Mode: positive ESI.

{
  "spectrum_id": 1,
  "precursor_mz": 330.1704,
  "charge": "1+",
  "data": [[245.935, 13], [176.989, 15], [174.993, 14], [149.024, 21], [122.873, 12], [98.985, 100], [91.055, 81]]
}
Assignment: Best ion formula, uncertain: C19H24NO4+. Some main peaks are unassigned, so the spectrum may be mixed. RT = 1308 s CE 40.

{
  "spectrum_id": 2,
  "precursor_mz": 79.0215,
  "data": [[79.021, 100, "precursor"], [63.998, 56], [63.310, 5], [61.011, 13, "C2H5S+ loss of H2O"]]
}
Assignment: Likely Dimethyl sulfoxide, C[S+](C)[O-] or a close isomer (C2H6OS, [M+H]+). Confidence 0.87. RT = 1306 s CE 40.
Ranked candidates for C2H6OS [M+H]+: Dimethyl sulfoxide, C[S+](C)[O-]: 0.45 | none of these: 0.55

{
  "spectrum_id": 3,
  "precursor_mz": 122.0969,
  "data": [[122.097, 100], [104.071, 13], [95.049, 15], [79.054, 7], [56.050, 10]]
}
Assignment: Best ion formula, uncertain: C8H12N+. The spectrum may be mixed. RT = 1302 s CE 40.

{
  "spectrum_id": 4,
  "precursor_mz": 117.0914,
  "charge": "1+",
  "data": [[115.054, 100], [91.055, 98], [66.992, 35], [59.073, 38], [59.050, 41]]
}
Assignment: Best ion formula, uncertain: C6H13O2+. May be an in-source fragment. RT = 1305 s CE 40.

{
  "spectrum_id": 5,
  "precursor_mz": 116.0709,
  "data": [[116.071, 97, "precursor"], [101.870, 33], [85.029, 50, "C4H5O2+ loss of CH5N"], [74.938, 34], [74.928, 61], [72.081, 37, "C4H10N+ loss of CO2"], [70.065, 100, "C4H8N+ loss of CH2O2"], [61.073, 28]]
}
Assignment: Likely formula C5H9NO2 ([M+H]+, ion C5H10NO2+). Likely class: Carboxylic acids and derivatives. Confidence 0.74. RT = 1305 s CE 40.
Ranked candidates for C5H9NO2 [M+H]+: Proline, O=C(O)C1CCCN1: 0.36 | Allylglycine, C=CCC(N)C(=O)O: 0.05 | none of these: 0.59

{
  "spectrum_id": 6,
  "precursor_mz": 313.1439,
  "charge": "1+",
  "data": [[239.139, 3], [193.134, 14], [165.139, 4], [149.024, 37, "C8H5O3+"], [148.112, 2], [105.045, 5], [91.055, 100, "C7H7+"], [56.050, 3]]
}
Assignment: Likely Benzyl butyl phthalate, CCCCOC(=O)c1ccccc1C(=O)OCc1ccccc1 or a close isomer (C19H20O4, [M+H]+). Likely class: Benzene and substituted derivatives. Confidence 0.85. RT = 1304 s CE 40.
Ranked candidates for C19H20O4 [M+H]+: Benzyl butyl phthalate, CCCCOC(=O)c1ccccc1C(=O)OCc1ccccc1: 0.85 | none of these: 0.15

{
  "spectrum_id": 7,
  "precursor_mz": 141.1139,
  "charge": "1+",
  "data": [[141.114, 100, "precursor"], [112.087, 78, "C5H10N3+ loss of CH3N"], [98.072, 16, "C4H8N3+ loss of C2H5N"], [85.076, 37, "C4H9N2+ loss of C2H4N2"]]
}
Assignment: Tentatively Methenamine, C1N2CN3CN1CN(C2)C3 or a related isomer (C6H12N4, [M+H]+). Confidence 0.63. RT = 1303 s CE 40.
Ranked candidates for C6H12N4 [M+H]+: Methenamine, C1N2CN3CN1CN(C2)C3: 0.30 | 1,3,5-triazatricyclo[3.3.1.03,7]nonan-7-amine, NC12CN3CN(CN1C3)C2: 0.05 | 1,2,3,4,5,6,7,8-octahydropyrazino[2,3-b]pyrazine, C1CNC2=C(N1)NCCN2: 0.05 | none of these: 0.60

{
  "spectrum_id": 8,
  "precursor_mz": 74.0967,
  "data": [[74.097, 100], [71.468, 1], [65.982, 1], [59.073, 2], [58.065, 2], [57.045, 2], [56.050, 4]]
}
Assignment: Likely formula C4H11N ([M+H]+, ion C4H12N+). RT = 1309 s CE 40.

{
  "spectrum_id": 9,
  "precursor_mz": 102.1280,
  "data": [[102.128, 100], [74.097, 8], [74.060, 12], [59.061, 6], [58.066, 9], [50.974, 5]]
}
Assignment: Likely formula C6H15N ([M+H]+, ion C6H16N+). The spectrum may be mixed. RT = 1303 s CE 40.

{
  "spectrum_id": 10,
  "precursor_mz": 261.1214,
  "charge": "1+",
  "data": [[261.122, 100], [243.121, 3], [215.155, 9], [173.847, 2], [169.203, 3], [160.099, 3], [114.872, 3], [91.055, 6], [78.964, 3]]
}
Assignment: Best ion formula, uncertain: C12H18N2NaO3+. RT = 1309 s CE 40.

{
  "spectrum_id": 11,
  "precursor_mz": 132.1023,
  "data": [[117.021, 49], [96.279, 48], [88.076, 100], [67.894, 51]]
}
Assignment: The ion is C6H14NO2+. Some main peaks are unassigned, so the spectrum may be mixed. RT = 1309 s CE 40.

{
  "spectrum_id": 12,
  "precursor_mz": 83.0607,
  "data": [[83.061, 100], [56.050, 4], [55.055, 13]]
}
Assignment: Likely formula C4H6N2 ([M+H]+, ion C4H7N2+). RT = 1302 s CE 40.

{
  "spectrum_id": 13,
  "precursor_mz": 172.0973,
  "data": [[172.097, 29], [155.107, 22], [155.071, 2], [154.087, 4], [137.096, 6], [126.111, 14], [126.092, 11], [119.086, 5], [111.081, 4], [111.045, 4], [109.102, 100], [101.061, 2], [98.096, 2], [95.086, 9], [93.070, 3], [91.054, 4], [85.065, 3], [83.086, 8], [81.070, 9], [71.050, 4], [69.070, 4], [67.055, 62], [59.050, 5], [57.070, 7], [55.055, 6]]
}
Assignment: The ion is C8H14NO3+. The spectrum may be mixed. RT = 1301 s CE 40.

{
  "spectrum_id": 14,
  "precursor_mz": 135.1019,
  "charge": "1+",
  "data": [[118.029, 30], [100.486, 30], [73.065, 100, "C4H9O+ loss of C2H6O2"], [62.258, 26]]
}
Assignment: Likely formula C6H14O3 ([M+H]+, ion C6H15O3+). Likely class: Organooxygen compounds. A better scan would help confirm this. Confidence 0.73. RT = 1303 s CE 40.
Ranked candidates for C6H14O3 [M+H]+: 2-(2-Ethoxyethoxy)ethanol, CCOCCOCCO: 0.31 | none of these: 0.69

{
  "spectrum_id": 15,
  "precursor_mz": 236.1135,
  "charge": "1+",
  "data": [[219.049, 53], [159.065, 100, "C7H11O4+ loss of C2H7NO2"]]
}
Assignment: The ion is C9H18NO6+. A better scan would help confirm this. Confidence 0.90. RT = 1302 s CE 40.
Ranked candidates for C9H14O6 [M+NH4]+: triacetin, CC(=O)OCC(COC(C)=O)OC(C)=O: 0.34 | none of these: 0.66

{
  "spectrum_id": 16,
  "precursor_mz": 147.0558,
  "data": [[147.056, 100, "precursor"], [130.039, 6], [130.029, 19], [129.070, 6], [120.045, 7, "C7H6NO+ loss of HCN"], [91.054, 13, "C7H7+ loss of CN2O"]]
}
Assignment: Likely formula C8H6N2O ([M+H]+, ion C8H7N2O+). Confidence 0.82. The spectrum may be mixed. RT = 1305 s CE 40.
Ranked candidates for C8H6N2O [M+H]+: 3-aminoisoindol-1-one, NC1=NC(=O)c2ccccc21: 0.14 | 2-benzofuran-1,3-diimine, N=C1OC(=N)c2ccccc21: 0.08 | 2H-phthalazin-1-one, O=c1[nH]ncc2ccccc12: 0.05 | 4-quinazolinol, Oc1ncnc2ccccc12: 0.05 | none of these: 0.68

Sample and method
Acquired on: Thermo Q Exactive HF-X Orbitrap
Method: positive ion data-dependent MS/MS
Run type: pooled QC
Run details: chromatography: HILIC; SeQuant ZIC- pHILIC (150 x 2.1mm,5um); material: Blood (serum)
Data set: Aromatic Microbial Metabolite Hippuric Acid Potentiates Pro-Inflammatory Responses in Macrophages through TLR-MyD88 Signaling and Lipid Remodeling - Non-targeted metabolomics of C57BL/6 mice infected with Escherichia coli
